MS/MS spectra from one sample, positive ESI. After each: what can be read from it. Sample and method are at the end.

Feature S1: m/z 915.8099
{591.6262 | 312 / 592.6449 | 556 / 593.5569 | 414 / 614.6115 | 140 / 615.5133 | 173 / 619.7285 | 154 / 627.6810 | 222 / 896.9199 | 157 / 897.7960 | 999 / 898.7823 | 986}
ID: Ion formula C57H107N2O6+; adduct and structure open. Another ion of the same compound would help confirm this. Retention time: 27.5 min.

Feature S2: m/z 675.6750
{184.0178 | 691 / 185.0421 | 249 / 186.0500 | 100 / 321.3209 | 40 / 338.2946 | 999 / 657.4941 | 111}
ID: Tentative composition C44H87N2O2+. Another ion of the same compound would help confirm this. Much of the strong signal is not assigned to this ion. Retention time: 13.8 min.

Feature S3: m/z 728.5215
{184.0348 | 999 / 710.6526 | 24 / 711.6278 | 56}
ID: Tentative composition C40H75NO8P+. This scan alone may not settle the call. Retention time: 15.5 min.

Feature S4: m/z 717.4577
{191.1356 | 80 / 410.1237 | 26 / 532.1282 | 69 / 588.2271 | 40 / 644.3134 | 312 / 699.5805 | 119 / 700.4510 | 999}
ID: Tentative composition C42H61N4O6+. This scan alone may not settle the call. Retention time: 10.7 min.

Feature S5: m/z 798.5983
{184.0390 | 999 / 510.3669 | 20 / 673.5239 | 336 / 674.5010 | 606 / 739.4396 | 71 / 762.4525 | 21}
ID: Tentative composition C45H85NO8P+. This scan alone may not settle the call. Confidence 0.69. Retention time: 20.1 min.
Peak formulas, by exact mass: 184.0390 C11H6NO2+

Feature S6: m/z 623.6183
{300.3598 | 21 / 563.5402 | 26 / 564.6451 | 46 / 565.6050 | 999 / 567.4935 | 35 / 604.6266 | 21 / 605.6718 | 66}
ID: Likely inorganic or metal-containing ion. Confidence 0.65. Retention time: 22.8 min.

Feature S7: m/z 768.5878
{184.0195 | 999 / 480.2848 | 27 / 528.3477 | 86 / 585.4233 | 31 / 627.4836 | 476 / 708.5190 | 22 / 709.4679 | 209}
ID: Tentative composition C44H83NO7P+. This scan alone may not settle the call. Much of the strong signal is not assigned to this ion. Retention time: 20.4 min.

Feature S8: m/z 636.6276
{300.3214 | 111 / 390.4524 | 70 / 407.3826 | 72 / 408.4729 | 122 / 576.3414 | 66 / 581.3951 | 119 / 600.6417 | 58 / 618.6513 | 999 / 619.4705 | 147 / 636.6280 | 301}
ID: Tentative composition C41H82NO3+. Another ion of the same compound would help confirm this. Much of the strong signal is not assigned to this ion. Retention time: 24.8 min.

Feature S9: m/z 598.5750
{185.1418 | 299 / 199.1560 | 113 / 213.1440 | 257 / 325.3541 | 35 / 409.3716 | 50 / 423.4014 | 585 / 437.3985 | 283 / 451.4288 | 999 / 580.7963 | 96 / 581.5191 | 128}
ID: Tentative composition C37H76NO4+. Much of the strong signal is not assigned to this ion. Retention time: 25.7 min.

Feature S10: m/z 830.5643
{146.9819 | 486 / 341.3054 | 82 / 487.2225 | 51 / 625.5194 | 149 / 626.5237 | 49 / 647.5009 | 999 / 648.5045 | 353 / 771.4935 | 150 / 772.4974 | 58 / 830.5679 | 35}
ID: Ion C46H82NNaO8P+, likely [M+Na]+ of C46H82NO8P; structure open. Class: Glycerophospholipids. Confidence 0.76. Retention time: 19.3 min.
Peak formulas, by exact mass: 830.5679 C46H82NNaO8P+ (precursor); 771.4935 C43H73NaO8P+ loss of C3H9N; 625.5194 C41H69O4+; 487.2225 C25H37NaO6P+; 341.3054 C21H41O3+; 146.9819 C2H5NaO4P+

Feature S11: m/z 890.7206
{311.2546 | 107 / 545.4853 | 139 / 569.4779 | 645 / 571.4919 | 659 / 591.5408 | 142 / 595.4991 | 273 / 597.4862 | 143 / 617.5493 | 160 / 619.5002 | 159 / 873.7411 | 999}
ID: Tentative composition C57H96NO6+. Retention time: 25.7 min.

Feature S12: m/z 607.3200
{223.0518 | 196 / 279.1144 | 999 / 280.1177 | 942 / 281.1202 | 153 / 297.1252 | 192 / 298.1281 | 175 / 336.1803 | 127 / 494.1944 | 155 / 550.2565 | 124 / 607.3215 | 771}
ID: Tentative composition C33H51O6P2+. The selected precursor is its M+2 isotope peak. Retention time: 20.2 min.

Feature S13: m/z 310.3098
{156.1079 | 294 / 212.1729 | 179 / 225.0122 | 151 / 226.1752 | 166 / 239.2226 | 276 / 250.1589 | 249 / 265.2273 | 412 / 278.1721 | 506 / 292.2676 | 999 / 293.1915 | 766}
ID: Tentative composition C20H40NO+. Much of the strong signal is not assigned to this ion. Retention time: 10.5 min.

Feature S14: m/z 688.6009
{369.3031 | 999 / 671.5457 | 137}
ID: Tentative composition C47H78NO2+. Confidence 0.53. Retention time: 27.5 min.
Peak formulas, by exact mass: 369.3031 C25H39NO+•

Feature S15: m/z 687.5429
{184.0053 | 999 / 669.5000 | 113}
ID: Ion formula C38H76N2O6P+; adduct and structure open. This scan alone may not settle the call. Much of the strong signal is not assigned to this ion. Retention time: 15.1 min.

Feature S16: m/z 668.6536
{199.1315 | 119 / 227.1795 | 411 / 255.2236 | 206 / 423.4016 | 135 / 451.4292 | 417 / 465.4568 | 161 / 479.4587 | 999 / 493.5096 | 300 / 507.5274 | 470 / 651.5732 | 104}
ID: Tentative composition C42H86NO4+. Much of the strong signal is not assigned to this ion. Retention time: 27.3 min.

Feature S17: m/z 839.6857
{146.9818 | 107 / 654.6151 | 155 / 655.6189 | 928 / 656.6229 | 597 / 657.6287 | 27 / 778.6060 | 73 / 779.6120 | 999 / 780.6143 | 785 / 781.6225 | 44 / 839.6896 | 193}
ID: Tentative composition C47H95N2NaO6P+. The selected precursor is its M+2 isotope peak. Confidence 0.51. Retention time: 24.1 min.

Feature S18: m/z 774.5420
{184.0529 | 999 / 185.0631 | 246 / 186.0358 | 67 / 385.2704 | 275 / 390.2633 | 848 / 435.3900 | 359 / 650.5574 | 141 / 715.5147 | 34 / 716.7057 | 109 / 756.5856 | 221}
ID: Likely the lipid PE 40:6 (C45H78NO8P, [M+H-H2O]+). Confidence 0.73. Retention time: 19.7 min.
Peak formulas, by exact mass: 390.2633 C23H36NO4+; 385.2704 C18H42O6P+

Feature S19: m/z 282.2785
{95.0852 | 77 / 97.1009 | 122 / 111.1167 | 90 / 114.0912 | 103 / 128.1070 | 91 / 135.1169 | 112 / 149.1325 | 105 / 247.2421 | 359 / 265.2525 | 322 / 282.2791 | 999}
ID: Tentatively the lipid FA 18:1 amide (C18H35NO, [M+H]+). Confidence 0.61. Retention time: 11.0 min.
Peak formulas, by exact mass: 282.2791 C18H36NO+ (precursor); 265.2525 C18H33O+ loss of NH3; 247.2421 C18H31+ loss of H2O + NH3; 149.1325 C11H17+; 135.1169 C10H15+; 128.1070 C7H14NO+; 114.0912 C6H12NO+; 111.1167 C8H15+; 97.1009 C7H13+; 95.0852 C7H11+

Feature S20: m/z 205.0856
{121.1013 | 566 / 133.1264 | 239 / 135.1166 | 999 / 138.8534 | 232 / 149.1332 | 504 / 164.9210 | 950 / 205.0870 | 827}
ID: Ion formula C12H13O3+; adduct and structure open. This scan alone may not settle the call. Retention time: 11.5 min.

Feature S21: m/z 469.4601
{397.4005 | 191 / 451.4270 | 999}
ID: Ion formula C30H61O3+; adduct and structure open. This scan alone may not settle the call. Much of the strong signal is not assigned to this ion. Retention time: 23.0 min.

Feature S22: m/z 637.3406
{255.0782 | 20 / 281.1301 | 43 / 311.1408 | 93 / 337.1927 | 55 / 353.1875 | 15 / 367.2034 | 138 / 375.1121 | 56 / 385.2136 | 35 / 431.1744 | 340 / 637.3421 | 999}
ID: Tentative formulas, best first: C34H55O7P2+ (score 0.73, explains 92%). Top candidate: [M+H]+ of C34H54O7P2. If C34H55O7P2+: assigned ions: 431.1744 C20H33O6P2+, 375.1121 C16H25O6P2+, 367.2034 C20H32O4P+, 353.1875 C19H30O4P+, 337.1927 C19H30O3P+, 311.1408 C16H24O4P+, 281.1301 C15H22O3P+, 255.0782 C12H16O4P+. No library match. Retention time: 15.6 min.

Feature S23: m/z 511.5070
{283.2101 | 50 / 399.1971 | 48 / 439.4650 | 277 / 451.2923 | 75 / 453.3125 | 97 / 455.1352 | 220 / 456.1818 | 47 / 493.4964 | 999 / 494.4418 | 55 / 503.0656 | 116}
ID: Tentative composition C33H67O3+. Confidence 0.79. Retention time: 24.7 min.
Peak formulas, by exact mass: 493.4964 C33H65O2+ loss of H2O

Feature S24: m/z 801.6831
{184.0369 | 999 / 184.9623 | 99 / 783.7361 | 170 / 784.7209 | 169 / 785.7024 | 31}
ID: Tentative composition C46H94N2O6P+. Confidence 0.87. Retention time: 23.3 min.
Peak formulas, by exact mass: 184.0369 C4H11NO5P+

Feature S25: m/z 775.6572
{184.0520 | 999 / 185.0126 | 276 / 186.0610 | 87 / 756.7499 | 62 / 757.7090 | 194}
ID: Tentatively the lipid SM 39:1;O2 (C44H89N2O6P, [M+H]+). The selected precursor is its M+2 isotope peak. Confidence 0.56. Retention time: 22.5 min.

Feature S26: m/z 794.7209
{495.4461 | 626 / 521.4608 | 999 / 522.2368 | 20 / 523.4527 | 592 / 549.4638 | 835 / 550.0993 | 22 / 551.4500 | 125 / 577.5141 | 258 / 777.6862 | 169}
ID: Ion formula C49H96NO6+; adduct and structure open. This scan alone may not settle the call. Retention time: 27.0 min.

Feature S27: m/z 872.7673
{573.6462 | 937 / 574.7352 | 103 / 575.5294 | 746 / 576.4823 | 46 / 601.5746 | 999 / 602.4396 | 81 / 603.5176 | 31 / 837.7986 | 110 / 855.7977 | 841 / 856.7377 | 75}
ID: Tentative composition C55H102NO6+. This scan alone may not settle the call. Retention time: 27.1 min.

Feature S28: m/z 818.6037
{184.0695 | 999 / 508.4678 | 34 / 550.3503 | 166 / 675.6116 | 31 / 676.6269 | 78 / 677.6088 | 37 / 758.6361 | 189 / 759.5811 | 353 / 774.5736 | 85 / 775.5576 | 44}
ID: Tentative composition C48H85NO7P+. Retention time: 20.9 min.

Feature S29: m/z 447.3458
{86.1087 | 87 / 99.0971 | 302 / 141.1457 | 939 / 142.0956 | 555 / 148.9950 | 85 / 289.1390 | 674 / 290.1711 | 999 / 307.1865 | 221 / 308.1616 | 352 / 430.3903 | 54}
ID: Tentative composition C28H47O4+. This scan alone may not settle the call. Much of the strong signal is not assigned to this ion. Retention time: 26.3 min.

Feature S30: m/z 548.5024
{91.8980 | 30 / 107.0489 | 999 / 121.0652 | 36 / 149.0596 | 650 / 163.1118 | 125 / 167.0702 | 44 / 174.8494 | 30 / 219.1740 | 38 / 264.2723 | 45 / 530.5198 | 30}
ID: [M+NH4]+ of C35H62O3; probably Irganox 1076, CCCCCCCCCCCCCCCCCCOC(=O)CCc1cc(C(C)(C)C)c(O)c(C(C)(C)C)c1 or a near isomer. Class: Fatty Acyls. Confidence 0.80. Retention time: 23.3 min.
Chance of each structure for C35H62O3 [M+NH4]+: 80% Irganox 1076, CCCCCCCCCCCCCCCCCCOC(=O)CCc1cc(C(C)(C)C)c(O)c(C(C)(C)C)c1; 20% something else
Peak formulas, by exact mass: 167.0702 C9H11O3+; 163.1118 C11H15O+; 149.0596 C9H9O2+; 107.0489 C7H7O+

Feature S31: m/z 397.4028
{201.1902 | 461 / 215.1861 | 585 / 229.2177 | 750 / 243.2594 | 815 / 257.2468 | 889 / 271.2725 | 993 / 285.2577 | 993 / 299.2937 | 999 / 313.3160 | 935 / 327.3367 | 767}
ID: Ion C26H53O2+, likely [M+H]+ of C26H52O2; structure open. Much of the strong signal is not assigned to this ion. Retention time: 23.0 min.

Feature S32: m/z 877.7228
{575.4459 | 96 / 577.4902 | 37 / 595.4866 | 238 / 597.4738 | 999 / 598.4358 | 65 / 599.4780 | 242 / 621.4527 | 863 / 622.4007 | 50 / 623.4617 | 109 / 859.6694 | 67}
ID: Tentative composition C55H98NaO6+. Another ion of the same compound would help confirm this. Retention time: 27.2 min.

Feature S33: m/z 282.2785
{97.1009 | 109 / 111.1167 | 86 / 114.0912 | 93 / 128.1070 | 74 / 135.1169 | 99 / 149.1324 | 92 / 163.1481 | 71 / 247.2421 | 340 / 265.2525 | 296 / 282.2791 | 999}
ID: Tentatively the lipid FA 18:1 amide (C18H35NO, [M+H]+). Confidence 0.61. Retention time: 13.3 min.
Peak formulas, by exact mass: 282.2791 C18H36NO+ (precursor); 265.2525 C18H33O+ loss of NH3; 247.2421 C18H31+ loss of H2O + NH3; 149.1324 C11H17+; 135.1169 C10H15+; 128.1070 C7H14NO+; 114.0912 C6H12NO+; 111.1167 C8H15+; 97.1009 C7H13+

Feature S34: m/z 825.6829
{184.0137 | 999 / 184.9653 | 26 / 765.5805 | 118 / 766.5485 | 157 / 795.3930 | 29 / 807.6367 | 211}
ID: Likely the lipid SM 43:3;O2 (C48H93N2O6P, [M+H]+). This scan alone may not settle the call. Confidence 0.78. Retention time: 22.4 min.

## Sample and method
Organism or sample type: Homo sapiens
Preparation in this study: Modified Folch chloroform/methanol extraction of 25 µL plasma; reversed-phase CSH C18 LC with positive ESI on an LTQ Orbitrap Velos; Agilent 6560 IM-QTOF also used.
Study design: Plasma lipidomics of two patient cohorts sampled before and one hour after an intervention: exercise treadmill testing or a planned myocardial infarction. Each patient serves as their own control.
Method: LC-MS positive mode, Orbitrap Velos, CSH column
Material: plasma
Extract: modified Folch chloroform/methanol
Title: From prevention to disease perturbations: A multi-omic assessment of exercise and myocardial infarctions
